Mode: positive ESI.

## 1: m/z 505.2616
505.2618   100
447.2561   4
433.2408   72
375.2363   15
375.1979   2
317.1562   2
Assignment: Likely formula C22H42O11 ([M+Na]+, ion C22H42NaO11+). Confidence 0.86. Elutes at 6.9 min.
Chance of each structure for C22H42O11 [M+Na]+: C=CCOCCOCCOCCOCCOCCOCCOCCOCCOCCC(=O)O: 0.46; O=C(O)CCOCCOCCOCCOCCOCCOCCOCCOC1CCCCO1: 0.06; not listed: 0.48

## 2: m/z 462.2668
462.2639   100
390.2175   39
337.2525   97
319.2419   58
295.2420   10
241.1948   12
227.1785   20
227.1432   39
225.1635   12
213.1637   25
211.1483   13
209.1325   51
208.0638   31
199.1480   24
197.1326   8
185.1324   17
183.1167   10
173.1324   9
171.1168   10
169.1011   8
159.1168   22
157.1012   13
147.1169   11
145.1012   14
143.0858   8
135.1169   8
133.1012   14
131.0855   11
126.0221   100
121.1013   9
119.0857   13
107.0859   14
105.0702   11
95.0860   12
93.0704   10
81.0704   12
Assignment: Fragments with one fitting formula: 159.1168 C12H15+, 145.1012 C11H13+, 107.0859 C8H11+. Ranked ion formulas (unconfirmed): C26H40NO4S+ 0.87. Elutes at 6.9 min.

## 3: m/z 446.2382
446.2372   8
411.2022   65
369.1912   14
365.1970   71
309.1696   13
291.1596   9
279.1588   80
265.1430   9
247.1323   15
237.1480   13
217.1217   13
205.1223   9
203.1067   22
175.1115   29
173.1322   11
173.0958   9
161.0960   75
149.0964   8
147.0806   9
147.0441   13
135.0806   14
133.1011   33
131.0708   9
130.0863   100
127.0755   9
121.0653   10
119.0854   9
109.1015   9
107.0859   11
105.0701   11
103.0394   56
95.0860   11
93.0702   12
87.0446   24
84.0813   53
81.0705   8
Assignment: Mass differences fit H2O + NH3 to 411.2022. Best ion formula, uncertain: C21H36NO9+. Confidence 0.77. Elutes at 6.9 min.

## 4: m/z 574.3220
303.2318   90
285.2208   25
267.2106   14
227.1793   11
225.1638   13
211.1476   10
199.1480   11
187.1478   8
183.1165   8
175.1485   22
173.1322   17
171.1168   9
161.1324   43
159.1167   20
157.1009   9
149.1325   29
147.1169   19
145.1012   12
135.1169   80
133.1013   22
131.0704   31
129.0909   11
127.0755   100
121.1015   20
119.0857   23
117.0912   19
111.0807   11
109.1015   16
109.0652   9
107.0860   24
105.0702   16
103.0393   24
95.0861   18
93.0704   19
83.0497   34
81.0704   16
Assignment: Best ion formula, uncertain: C28H48NO11+. Confidence 0.83. Elutes at 6.9 min.

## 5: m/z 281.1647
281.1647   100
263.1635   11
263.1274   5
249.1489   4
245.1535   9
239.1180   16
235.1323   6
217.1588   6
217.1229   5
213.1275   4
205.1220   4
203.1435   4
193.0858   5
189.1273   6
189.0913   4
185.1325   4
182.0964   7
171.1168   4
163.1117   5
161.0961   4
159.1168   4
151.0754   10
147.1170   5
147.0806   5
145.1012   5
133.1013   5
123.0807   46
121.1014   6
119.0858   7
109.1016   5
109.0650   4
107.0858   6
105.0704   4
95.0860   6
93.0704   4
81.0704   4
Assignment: Mass differences fit C3H6 to 239.1180. Fragments with one fitting formula: 123.0807 C8H11O+, 121.1014 C9H13+, 119.0858 C9H11+. Ranked ion formulas (unconfirmed): C18H21N2O+ 0.56. Top candidate: [M+H]+ of C18H20N2O. Elutes at 7.0 min.

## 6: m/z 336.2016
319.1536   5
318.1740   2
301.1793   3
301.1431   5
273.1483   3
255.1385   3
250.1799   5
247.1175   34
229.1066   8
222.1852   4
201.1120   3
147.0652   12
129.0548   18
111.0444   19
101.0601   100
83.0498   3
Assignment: Likely formula C15H26O7 ([M+NH4]+, ion C15H30NO7+). Confidence 0.90. Elutes at 7.0 min.
Chance of each structure for C15H26O7 [M+NH4]+: 5-[6-(4-hydroxybutoxy)-6-oxohexanoyl]oxypentanoic acid, O=C(O)CCCCOC(=O)CCCCC(=O)OCCCCO: 0.21; not listed: 0.79

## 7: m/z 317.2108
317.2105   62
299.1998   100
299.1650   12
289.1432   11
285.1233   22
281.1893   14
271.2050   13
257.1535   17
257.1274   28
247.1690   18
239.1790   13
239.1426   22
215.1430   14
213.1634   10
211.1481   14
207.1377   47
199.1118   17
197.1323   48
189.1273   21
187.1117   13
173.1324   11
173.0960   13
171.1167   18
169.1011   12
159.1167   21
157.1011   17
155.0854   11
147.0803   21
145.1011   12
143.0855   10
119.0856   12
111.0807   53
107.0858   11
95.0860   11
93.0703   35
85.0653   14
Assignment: Mass differences fit H2O to 299.1998, 2 H2O to 281.1893, CH2O2 to 271.2050. Composition C20H29O3+; not identified further. Confidence 1.00. Elutes at 7.0 min.

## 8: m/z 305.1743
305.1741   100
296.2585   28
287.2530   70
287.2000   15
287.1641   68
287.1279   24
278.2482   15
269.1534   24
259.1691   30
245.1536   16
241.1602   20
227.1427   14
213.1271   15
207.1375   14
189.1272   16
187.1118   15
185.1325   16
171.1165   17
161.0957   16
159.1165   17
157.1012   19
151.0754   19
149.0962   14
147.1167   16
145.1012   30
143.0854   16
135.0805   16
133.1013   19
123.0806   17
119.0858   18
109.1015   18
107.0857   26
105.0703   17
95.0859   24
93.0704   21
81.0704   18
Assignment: Mass differences fit H2O to 287.1641, 2 H2O to 269.1534, CH2O2 to 259.1691, C6H10O4 to 159.1165. Composition C18H25O4+; not identified further. Confidence 1.00. Elutes at 7.1 min.

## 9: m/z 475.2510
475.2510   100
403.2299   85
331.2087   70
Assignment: Likely formula C21H40O10 ([M+Na]+, ion C21H40NaO10+). Confidence 0.84. Elutes at 7.2 min.

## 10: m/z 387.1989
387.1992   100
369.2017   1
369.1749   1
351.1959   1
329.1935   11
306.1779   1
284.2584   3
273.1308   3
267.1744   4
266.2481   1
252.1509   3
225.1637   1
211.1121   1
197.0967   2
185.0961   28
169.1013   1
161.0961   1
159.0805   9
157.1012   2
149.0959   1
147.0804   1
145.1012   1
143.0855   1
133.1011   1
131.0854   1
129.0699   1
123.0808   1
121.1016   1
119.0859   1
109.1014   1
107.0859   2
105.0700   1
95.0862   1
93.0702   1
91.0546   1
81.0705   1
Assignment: Best ion formula, uncertain: C17H32NaO8+. This ion alone may not settle the call. Confidence 0.54. Elutes at 7.3 min.

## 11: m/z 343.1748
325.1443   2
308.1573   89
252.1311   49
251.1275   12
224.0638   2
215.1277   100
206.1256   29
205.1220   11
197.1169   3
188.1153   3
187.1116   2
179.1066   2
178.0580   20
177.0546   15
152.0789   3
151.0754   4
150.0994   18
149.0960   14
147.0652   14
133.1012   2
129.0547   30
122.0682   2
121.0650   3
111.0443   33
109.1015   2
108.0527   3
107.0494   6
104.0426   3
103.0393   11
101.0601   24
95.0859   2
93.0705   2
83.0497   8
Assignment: Best ion formula, uncertain: C17H27O7+. Confidence 0.51. Elutes at 7.3 min.

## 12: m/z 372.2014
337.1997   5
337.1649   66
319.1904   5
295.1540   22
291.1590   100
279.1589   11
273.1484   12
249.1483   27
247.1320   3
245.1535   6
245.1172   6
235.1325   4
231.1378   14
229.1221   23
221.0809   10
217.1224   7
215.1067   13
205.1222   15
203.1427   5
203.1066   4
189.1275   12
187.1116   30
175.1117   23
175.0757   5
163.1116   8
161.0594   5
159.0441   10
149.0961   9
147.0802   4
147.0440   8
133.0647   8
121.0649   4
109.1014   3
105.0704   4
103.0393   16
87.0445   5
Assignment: Mass differences fit H2O + NH3 to 337.1649. Likely formula C18H26O7 ([M+NH4]+, ion C18H30NO7+). Confidence 0.88. Elutes at 7.3 min.

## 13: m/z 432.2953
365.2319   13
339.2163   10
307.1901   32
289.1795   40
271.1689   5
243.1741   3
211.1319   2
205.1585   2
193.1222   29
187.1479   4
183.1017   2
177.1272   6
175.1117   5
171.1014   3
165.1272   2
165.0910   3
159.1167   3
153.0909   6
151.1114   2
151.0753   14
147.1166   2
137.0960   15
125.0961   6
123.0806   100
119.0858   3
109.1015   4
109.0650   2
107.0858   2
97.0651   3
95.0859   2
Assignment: Likely formula C22H38O7 ([M+NH4]+, ion C22H42NO7+). Confidence 0.83. Elutes at 7.4 min.
Chance of each structure for C22H38O7 [M+NH4]+: CCC1OC(=O)C(C)C(=O)C(C)CC(C)(OC)CC(C)C(=O)C(C)C(O)C1(C)O: 0.11; COC1C(C)CC2(CO2)C(=O)C(C)C(O)C(C)C(C)OC(=O)C(C)C(OC)C1C: 0.05; CCC1OC(=O)C(C)C(O)C(C)C2OC3(OC1(C)C(O)C3C)C(C)CC2(C)OC: 0.04; not listed: 0.80

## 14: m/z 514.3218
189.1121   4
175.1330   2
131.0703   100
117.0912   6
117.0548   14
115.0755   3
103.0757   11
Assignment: Likely formula C23H44O11 ([M+NH4]+, ion C23H48NO11+). Confidence 0.87. Elutes at 7.5 min.

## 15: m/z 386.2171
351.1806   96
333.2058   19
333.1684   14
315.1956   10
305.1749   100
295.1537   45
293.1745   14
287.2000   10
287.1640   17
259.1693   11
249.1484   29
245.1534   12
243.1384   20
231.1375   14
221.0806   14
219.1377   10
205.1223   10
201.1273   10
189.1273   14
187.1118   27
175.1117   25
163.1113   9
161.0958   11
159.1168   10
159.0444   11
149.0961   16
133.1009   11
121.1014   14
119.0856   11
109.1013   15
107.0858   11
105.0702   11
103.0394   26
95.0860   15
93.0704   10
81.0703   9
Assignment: Mass differences fit H2O + NH3 to 351.1806, C3H9NO2 to 295.1537. Likely formula C19H28O7 ([M+NH4]+, ion C19H32NO7+). Confidence 0.83. Elutes at 7.5 min.

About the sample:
Source given for the study: environmental samples
Mass spectrometer: Q Exactive
Sample: method: C18 reverse phase, Q Exactive; depth (m): 11; extract: solid phase extraction (PPL), methanol elution; setting: nearshore; material: seawater dissolved organic matter
Project: DOM samples from Aruba 2019
Accession: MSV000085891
